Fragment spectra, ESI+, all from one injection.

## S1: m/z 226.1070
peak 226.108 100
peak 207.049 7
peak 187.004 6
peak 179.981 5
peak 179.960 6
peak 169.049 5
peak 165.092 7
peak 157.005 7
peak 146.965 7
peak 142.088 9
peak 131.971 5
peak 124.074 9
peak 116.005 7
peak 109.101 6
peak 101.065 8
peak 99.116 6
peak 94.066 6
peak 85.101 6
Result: Precursor loses C5H8O4 to 94.066. Low-mass fragments fit 109.101 C8H13+, 99.116 C7H15+, 94.066 C6H8N+, 85.101 C6H13+. tR 2.4 min.

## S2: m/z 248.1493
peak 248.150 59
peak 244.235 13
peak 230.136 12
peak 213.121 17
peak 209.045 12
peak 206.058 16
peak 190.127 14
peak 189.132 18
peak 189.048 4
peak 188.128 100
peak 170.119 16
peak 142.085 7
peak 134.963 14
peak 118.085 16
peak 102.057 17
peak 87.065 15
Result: Ion formula probably C11H22NO5+. tR 2.4 min.

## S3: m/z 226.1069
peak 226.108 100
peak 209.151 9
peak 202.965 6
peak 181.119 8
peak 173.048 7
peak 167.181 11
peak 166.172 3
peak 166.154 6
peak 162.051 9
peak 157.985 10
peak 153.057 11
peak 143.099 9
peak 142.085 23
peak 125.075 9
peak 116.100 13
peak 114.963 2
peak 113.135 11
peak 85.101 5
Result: Low-mass fragments fit 85.101 C6H13+. tR 2.5 min.

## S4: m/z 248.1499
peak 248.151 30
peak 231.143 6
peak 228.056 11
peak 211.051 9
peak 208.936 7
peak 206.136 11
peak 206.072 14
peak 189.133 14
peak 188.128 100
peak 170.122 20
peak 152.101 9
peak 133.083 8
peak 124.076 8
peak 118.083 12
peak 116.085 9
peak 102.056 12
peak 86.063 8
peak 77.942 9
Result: Precursor loses C2H4O2 to 188.128. Low-mass fragments fit 102.056 C4H8NO2+. tR 2.5 min.

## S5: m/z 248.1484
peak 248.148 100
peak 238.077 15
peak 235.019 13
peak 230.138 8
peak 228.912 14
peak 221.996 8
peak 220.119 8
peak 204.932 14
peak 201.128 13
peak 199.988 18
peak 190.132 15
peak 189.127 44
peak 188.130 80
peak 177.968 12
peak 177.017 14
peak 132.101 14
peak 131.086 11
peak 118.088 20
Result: Precursor loses H2O to 230.138. Low-mass fragments fit 131.086 C10H11+. tR 2.5 min.

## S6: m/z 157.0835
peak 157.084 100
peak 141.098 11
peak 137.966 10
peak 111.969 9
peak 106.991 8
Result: The ion is C6H14NaO3+. This ion alone may not settle the call. tR 2.6 min.

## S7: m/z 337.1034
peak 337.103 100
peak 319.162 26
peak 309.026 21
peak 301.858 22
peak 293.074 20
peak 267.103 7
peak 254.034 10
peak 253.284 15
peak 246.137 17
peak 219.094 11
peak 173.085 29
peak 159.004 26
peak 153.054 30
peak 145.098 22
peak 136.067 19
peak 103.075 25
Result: Candidate ion formulas, none certain: C15H17N2O7+, score 0.34. tR 2.7 min.

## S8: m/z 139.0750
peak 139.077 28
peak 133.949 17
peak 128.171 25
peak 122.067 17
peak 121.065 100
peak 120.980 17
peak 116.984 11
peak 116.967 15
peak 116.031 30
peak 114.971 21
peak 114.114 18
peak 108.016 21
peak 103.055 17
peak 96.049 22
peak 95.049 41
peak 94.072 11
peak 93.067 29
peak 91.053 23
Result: The ion is C8H11O2+. This scan alone may not settle the call. tR 2.8 min.

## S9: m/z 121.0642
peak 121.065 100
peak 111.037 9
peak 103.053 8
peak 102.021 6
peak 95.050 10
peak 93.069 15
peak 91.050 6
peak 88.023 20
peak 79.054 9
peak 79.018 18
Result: The ion is C8H9O+. Confidence 1.00. tR 2.8 min.
Peak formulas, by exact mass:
121.065: C8H9O+ precursor
103.053: C8H7+ (loss of H2O)
95.050: C6H7O+ (loss of C2H2)
93.069: C7H9+ (loss of CO)
79.054: C6H7+ (loss of C2H2O)
79.018: C5H3O+ (loss of C3H6)

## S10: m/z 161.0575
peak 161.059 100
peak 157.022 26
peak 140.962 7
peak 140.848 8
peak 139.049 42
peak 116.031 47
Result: The ion is C8H10NaO2+. This ion alone may not settle the call. Some main peaks are unassigned, so the spectrum may be mixed. tR 2.9 min.

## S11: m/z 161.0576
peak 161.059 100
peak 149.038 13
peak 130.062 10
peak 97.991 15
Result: The ion is C8H10NaO2+. This ion alone may not settle the call. tR 2.9 min.

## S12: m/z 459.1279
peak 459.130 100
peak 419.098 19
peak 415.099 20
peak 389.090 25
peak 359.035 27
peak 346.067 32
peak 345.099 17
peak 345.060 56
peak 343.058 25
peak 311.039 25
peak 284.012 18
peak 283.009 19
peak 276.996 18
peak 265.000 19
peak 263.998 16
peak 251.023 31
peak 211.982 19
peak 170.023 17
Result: Candidate ion formulas, none certain: C17H24N4O9P+, score 0.14. tR 2.9 min.

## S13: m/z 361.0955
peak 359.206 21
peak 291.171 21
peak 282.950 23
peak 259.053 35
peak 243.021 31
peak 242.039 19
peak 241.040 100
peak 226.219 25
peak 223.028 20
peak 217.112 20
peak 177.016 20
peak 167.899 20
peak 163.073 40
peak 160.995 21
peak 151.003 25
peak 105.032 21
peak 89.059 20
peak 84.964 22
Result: Low-mass fragments fit 89.059 C4H9O2+. Often a marker: 89.059 (polyethylene glycol unit); isomers are possible. tR 2.9 min.

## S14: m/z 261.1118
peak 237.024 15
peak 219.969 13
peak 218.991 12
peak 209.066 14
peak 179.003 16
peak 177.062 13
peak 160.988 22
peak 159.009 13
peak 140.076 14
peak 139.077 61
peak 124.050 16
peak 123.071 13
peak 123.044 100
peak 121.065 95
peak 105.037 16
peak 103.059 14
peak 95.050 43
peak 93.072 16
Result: C15H17O4+; most likely C15H16O4 as [M+H]+. No structure assigned. tR 3.0 min.

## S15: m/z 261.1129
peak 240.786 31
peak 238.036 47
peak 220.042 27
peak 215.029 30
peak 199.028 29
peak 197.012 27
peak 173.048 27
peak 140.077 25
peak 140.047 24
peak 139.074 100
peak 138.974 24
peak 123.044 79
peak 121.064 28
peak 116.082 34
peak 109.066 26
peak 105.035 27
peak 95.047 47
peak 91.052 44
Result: Ion formula probably C15H17O4+. Some main peaks are unassigned, so the spectrum may be mixed. tR 3.0 min.

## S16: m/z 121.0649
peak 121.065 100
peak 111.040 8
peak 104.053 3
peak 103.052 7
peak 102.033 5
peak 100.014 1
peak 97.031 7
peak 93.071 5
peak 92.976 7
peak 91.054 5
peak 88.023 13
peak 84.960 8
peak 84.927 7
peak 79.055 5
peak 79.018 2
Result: Ion formula probably C8H9O+. tR 3.1 min.

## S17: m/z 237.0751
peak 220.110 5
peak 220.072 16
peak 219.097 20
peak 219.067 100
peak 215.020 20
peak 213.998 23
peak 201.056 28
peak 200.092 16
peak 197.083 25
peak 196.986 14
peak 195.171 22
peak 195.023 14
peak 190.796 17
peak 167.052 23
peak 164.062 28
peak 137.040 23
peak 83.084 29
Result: Ion formula probably C12H13O5+. This scan alone may not settle the call. Some main peaks are unassigned, so the spectrum may be mixed. tR 3.2 min.

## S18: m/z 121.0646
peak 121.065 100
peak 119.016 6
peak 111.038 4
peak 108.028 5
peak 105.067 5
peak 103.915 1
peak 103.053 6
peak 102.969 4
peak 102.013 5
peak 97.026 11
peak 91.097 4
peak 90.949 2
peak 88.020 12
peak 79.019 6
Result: Ion formula probably C8H9O+. tR 3.2 min.

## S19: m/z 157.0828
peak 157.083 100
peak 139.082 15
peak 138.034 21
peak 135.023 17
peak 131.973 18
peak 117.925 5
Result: Ion formula probably C6H14NaO3+. This ion alone may not settle the call. tR 3.2 min.

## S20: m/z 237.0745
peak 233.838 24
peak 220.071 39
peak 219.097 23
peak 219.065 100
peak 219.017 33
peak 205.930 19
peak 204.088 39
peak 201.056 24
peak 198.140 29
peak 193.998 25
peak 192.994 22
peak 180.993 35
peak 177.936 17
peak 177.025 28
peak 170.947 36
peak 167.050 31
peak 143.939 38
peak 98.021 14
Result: Ion formula probably C12H13O5+. This scan alone may not settle the call. Some main peaks are unassigned, so the spectrum may be mixed. tR 3.2 min.

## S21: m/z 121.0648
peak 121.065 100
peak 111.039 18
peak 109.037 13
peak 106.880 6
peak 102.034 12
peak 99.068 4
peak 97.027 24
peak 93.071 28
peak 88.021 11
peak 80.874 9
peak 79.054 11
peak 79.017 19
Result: Ion formula probably C8H9O+. tR 3.2 min.

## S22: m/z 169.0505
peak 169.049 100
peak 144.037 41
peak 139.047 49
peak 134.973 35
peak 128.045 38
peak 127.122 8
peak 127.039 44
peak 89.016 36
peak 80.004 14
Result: Ion formula probably C8H9O4+. This ion alone may not settle the call. tR 3.2 min.

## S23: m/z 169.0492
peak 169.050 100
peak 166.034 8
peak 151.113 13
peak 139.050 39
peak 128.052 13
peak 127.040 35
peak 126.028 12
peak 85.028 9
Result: Ion formula probably C8H9O4+. tR 3.3 min.

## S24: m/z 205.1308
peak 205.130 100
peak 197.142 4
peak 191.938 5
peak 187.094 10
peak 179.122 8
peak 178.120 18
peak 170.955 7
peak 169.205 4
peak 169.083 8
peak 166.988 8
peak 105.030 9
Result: Ion formula probably C10H18N2NaO+. This scan alone may not settle the call. tR 3.4 min.

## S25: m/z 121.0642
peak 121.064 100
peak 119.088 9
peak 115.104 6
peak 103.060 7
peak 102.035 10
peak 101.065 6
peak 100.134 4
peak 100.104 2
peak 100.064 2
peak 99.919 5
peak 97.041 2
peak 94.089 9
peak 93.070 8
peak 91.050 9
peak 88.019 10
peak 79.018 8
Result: Ion formula probably C8H9O+. This scan alone may not settle the call. tR 3.4 min.

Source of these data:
Source given for the study: Homo sapiens
MS platform: maXis
This injection: material: personal beauty product; method: UPLC-Q-TOF maXis positive mode
Study: Personal Beauty products used during T0 and T7-T9
